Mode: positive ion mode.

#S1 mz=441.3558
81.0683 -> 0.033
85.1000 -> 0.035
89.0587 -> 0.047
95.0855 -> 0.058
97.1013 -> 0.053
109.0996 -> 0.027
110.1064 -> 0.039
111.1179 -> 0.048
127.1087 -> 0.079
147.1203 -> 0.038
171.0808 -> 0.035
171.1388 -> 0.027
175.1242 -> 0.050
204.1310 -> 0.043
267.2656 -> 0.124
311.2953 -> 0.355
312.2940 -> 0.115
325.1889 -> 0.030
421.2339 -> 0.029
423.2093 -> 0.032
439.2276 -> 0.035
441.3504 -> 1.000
By mass alone: 97.1013 C7H13+, 95.0855 C7H11+, 89.0587 C4H9O2+, 85.1000 C6H13+. Observed at 8.0 min.

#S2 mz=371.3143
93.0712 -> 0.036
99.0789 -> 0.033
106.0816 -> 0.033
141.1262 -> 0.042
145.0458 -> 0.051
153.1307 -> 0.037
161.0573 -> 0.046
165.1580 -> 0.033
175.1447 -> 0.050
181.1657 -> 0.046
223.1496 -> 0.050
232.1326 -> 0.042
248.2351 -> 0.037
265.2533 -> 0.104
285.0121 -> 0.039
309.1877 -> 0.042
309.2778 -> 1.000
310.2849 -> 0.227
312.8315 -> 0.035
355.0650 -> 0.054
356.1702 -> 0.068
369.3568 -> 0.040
Tentative composition C22H43O4+. Confidence 0.61. Observed at 7.8 min.
Assigned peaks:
m/z 309.2778 C20H37O2+ (loss of C2H6O2)
m/z 265.2533 C18H33O+ (loss of C4H10O3)
m/z 141.1262 C9H17O+

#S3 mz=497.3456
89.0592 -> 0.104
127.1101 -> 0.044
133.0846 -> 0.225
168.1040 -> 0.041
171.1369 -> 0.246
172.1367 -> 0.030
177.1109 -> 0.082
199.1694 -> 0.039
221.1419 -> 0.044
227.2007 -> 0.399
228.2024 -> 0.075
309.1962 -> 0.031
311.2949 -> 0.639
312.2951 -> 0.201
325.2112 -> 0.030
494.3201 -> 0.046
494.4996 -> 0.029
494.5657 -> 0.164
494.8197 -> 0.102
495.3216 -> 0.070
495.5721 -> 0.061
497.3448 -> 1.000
Tentative composition C28H49O7+. A better scan would help confirm this. Confidence 0.74. Observed at 7.9 min.
Assigned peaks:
m/z 497.3448 C28H49O7+ precursor
m/z 311.2949 C20H39O2+ (loss of C8H10O5)
m/z 227.2007 C14H27O2+
m/z 199.1694 C12H23O2+
m/z 171.1369 C10H19O2+

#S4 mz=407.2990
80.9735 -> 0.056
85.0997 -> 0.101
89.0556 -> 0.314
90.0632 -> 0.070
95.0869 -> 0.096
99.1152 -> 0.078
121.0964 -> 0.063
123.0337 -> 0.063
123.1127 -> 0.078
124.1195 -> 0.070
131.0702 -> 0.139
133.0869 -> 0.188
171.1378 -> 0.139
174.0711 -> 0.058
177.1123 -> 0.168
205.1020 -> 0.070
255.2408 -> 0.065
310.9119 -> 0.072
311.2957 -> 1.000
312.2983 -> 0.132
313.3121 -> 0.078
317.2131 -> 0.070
Tentative composition C21H43O7+. A better scan would help confirm this. Confidence 0.80. Observed at 8.0 min.
Assigned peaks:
m/z 311.2957 C20H39O2+ (loss of CH4O5)
m/z 171.1378 C10H19O2+
m/z 131.0702 C6H11O3+

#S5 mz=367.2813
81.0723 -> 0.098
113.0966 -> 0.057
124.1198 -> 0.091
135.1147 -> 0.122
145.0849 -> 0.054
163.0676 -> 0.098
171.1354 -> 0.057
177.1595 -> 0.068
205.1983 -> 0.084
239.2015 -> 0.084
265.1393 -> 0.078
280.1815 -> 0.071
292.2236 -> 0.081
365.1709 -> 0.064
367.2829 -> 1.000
Tentative composition C20H40NaO4+. A better scan would help confirm this. Observed at 7.7 min.

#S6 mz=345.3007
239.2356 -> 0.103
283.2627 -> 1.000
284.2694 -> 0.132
Likely 2-(2-hydroxyethoxy)ethyl hexadecanoate, CCCCCCCCCCCCCCCC(=O)OCCOCCO or a close isomer (C20H40O4, [M+H]+). Confidence 0.80. Observed at 7.7 min.
Assigned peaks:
m/z 283.2627 C18H35O2+ (loss of C2H6O2)
m/z 239.2356 C16H31O+ (loss of C4H10O3)
Structure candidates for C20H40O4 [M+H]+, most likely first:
0.80 2-(2-hydroxyethoxy)ethyl hexadecanoate, CCCCCCCCCCCCCCCC(=O)OCCOCCO
0.20 something else

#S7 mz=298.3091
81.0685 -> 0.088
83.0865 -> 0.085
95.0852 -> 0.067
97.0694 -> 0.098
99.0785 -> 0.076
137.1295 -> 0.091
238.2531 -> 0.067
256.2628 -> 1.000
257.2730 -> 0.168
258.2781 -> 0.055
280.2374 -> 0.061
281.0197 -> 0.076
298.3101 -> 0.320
C19H40NO+; most likely C19H39NO as [M+H]+. No structure assigned. Confidence 0.72. Observed at 7.9 min.
Assigned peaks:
m/z 298.3101 C19H40NO+ precursor
m/z 256.2628 C16H34NO+ (loss of C3H6)
m/z 238.2531 C16H32N+ (loss of C3H8O)
m/z 95.0852 C7H11+

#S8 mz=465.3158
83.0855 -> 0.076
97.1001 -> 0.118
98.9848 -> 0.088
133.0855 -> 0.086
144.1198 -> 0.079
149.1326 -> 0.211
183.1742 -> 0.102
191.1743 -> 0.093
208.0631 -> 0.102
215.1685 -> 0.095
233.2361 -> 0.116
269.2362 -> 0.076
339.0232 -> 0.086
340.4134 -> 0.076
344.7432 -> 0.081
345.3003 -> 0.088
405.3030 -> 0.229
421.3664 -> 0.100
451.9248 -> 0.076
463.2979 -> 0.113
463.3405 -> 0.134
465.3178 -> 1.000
Tentative composition C25H46NaO6+. A better scan would help confirm this. Observed at 7.8 min.

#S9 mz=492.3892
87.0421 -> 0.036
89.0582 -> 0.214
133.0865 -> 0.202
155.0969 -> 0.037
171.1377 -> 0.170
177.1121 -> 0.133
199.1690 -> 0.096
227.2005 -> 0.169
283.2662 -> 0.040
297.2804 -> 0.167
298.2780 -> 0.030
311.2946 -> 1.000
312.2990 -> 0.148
Tentative composition C26H54NO7+. Another ion of the same compound would help confirm this. Confidence 0.72. Observed at 7.9 min.
Assigned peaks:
m/z 311.2946 C20H39O2+ (loss of C6H15NO5)
m/z 227.2005 C14H27O2+
m/z 199.1690 C12H23O2+
m/z 171.1377 C10H19O2+

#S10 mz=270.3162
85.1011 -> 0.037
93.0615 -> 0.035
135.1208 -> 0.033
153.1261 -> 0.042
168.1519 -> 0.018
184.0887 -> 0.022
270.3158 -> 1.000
Tentative composition C18H40N+. Observed at 7.8 min.

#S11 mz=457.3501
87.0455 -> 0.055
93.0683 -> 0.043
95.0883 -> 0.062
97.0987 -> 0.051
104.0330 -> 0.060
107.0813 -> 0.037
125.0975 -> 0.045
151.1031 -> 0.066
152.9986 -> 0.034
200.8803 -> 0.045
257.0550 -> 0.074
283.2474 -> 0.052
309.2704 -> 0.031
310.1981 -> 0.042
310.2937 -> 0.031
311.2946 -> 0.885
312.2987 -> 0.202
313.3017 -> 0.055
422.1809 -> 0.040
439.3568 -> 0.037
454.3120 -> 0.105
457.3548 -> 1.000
Tentative composition C26H49O6+. A better scan would help confirm this. Confidence 0.84. Observed at 8.1 min.
Assigned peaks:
m/z 457.3548 C26H49O6+ precursor
m/z 311.2946 C20H39O2+ (loss of C6H10O4)

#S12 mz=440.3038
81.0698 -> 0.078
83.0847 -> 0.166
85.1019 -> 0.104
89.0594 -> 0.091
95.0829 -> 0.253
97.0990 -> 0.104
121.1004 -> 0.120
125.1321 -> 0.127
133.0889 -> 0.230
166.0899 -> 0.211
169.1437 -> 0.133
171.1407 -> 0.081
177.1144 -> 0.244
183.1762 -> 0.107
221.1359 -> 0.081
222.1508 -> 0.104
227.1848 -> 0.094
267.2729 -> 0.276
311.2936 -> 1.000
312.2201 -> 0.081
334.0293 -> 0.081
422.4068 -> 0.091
By mass alone: 169.1437 C8H17N4+, 125.1321 C9H17+, 121.1004 C9H13+, 89.0594 C4H9O2+, 85.1019 C6H13+, 83.0847 C6H11+, 81.0698 C6H9+. Observed at 8.0 min.

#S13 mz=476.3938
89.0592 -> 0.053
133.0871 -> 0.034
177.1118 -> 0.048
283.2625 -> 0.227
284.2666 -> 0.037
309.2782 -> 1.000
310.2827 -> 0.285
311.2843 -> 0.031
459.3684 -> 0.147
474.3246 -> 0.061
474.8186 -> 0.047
Composition C26H54NO6+; not identified further. Much of the strong signal is not assigned to this ion. Observed at 7.7 min.

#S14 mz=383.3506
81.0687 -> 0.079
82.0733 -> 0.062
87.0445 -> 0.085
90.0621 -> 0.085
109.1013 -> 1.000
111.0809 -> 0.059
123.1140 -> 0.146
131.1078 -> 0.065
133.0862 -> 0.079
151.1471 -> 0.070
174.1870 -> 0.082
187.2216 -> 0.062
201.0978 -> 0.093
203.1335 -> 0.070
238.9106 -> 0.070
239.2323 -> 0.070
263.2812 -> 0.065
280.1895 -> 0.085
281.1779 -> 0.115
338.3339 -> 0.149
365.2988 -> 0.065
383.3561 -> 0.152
Tentative composition C24H47O3+. Confidence 0.59. Observed at 7.8 min.
Assigned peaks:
m/z 151.1471 C11H19+
m/z 111.0809 C7H11O+
m/z 109.1013 C8H13+
m/z 87.0445 C4H7O2+
m/z 81.0687 C6H9+
Structure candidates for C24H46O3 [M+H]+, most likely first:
0.04 4-(oxolan-2-yl)butan-2-yl hexadecanoate, CCCCCCCCCCCCCCCC(=O)OC(C)CCC1CCCO1
0.96 something else

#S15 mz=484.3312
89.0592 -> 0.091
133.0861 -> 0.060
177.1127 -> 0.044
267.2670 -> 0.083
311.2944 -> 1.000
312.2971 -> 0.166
By mass alone: 89.0592 C4H9O2+. Observed at 7.9 min.

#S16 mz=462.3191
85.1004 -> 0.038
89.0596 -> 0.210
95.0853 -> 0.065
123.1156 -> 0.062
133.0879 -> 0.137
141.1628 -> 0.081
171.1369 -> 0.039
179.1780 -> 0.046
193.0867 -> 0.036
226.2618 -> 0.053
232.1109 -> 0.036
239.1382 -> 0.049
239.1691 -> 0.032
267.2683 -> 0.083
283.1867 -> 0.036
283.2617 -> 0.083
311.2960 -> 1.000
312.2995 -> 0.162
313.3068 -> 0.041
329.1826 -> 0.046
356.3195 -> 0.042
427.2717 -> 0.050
Tentative composition C27H44NO5+. A better scan would help confirm this. Observed at 8.0 min.

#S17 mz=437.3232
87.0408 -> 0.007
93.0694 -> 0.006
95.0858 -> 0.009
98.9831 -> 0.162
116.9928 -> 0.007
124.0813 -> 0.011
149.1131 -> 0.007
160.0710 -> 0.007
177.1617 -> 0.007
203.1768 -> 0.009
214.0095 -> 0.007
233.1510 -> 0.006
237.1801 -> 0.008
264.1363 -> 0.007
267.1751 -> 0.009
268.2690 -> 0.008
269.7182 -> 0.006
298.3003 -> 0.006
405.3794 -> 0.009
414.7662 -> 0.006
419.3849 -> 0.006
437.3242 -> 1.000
Tentative composition C24H46NaO5+. Another ion of the same compound would help confirm this. Confidence 0.69. Observed at 7.8 min.
Assigned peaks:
m/z 437.3242 C24H46NaO5+ precursor
m/z 95.0858 C7H11+

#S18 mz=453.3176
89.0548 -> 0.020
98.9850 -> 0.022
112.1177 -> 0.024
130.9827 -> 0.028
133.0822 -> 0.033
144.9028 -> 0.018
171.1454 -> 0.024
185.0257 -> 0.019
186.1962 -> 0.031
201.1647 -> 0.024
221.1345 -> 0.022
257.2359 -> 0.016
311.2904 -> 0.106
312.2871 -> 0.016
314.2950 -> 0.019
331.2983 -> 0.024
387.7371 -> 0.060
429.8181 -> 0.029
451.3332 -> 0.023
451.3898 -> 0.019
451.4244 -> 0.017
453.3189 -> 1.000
Tentative composition C24H46NaO6+. A better scan would help confirm this. Observed at 8.1 min.

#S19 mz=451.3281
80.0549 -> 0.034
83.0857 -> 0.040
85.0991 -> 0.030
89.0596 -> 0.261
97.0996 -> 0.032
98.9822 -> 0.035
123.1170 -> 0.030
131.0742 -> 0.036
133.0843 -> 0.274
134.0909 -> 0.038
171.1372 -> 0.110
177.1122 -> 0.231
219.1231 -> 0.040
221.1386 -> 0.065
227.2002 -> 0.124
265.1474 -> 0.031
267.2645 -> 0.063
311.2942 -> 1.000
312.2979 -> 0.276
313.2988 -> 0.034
By mass alone: 89.0596 C4H9O2+. Ranked ion formulas (unconfirmed): C23H47O8+ (score 0.21, explains 56%). Observed at 8.0 min.

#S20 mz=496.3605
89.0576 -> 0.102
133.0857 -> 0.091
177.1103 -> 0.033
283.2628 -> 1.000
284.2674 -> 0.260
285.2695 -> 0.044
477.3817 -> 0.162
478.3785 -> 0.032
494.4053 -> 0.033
Tentative composition C28H50NO6+. A better scan would help confirm this. Confidence 0.73. Observed at 7.7 min.
Assigned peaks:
m/z 283.2628 C18H35O2+

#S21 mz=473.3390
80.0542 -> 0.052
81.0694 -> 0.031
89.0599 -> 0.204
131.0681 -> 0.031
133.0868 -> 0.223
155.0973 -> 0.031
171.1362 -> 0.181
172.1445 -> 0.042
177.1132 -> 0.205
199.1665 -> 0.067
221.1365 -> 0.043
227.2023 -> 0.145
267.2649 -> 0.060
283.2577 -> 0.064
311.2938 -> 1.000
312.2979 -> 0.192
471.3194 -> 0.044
Tentative composition C28H45N2O4+. A better scan would help confirm this. Confidence 0.68. Observed at 7.9 min.
Assigned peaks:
m/z 311.2938 C20H39O2+ (loss of C8H6N2O2)

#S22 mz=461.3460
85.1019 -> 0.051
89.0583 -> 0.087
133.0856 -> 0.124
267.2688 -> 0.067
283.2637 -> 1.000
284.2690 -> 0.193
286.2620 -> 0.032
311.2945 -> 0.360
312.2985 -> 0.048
Tentatively CCCCCCCCCCCCCCCC(=O)OCCOCCOCCOCCC(=O)O or a related isomer (C25H48O7, [M+H]+). Confidence 0.57. Observed at 8.0 min.
Assigned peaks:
m/z 311.2945 C20H39O2+ (loss of C5H10O5)
m/z 283.2637 C18H35O2+ (loss of C7H14O5)
m/z 267.2688 C18H35O+ (loss of C7H14O6)
m/z 85.1019 C6H13+
Structure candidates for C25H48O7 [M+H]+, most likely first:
0.57 CCCCCCCCCCCCCCCC(=O)OCCOCCOCCOCCC(=O)O
0.04 CCCCCCCCCCCCCCCC(=O)OCCOCCOCCOCC(=O)OC
0.39 something else

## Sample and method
Source: Homo sapiens
MS platform: maXis
Study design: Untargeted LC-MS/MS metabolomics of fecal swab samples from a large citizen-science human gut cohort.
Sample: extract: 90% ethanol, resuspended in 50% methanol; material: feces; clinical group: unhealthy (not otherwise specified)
Title: AmericanGut3K dataset
Keywords: Fecal
